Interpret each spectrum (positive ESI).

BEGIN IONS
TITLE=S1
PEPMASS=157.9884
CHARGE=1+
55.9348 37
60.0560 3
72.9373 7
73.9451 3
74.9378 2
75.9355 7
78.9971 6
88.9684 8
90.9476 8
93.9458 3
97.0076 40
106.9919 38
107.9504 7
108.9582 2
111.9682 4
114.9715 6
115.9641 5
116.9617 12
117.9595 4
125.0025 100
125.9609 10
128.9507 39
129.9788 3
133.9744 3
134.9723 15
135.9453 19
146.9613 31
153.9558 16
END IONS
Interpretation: Reads as inorganic or metal-containing ion. Confidence 0.80. Retention time: 0.3 min.

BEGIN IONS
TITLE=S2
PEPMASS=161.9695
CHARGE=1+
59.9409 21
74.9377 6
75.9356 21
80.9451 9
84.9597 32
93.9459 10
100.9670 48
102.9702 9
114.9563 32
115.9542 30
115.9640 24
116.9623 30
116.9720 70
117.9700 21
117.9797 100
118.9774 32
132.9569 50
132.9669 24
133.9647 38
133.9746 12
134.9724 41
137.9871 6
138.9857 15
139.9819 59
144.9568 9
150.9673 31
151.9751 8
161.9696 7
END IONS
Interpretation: Reads as inorganic or metal-containing ion. Confidence 0.80. Retention time: 0.2 min.

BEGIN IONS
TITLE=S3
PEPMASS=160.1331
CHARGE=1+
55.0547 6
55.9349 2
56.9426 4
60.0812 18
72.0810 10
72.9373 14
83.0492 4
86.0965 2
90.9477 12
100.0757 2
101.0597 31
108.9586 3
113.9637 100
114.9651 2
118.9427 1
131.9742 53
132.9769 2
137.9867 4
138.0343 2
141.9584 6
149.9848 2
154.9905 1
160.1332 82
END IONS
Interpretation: The ion is C8H18NO2+. Much of the strong signal is not assigned to this ion. Retention time: 0.3 min.

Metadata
Acquired on: Q Exactive
Sample: run type: blank; method: C18 RP UHPLC positive, Q Exactive
Title: Neurogerm Core buffer-stored samples.
Repository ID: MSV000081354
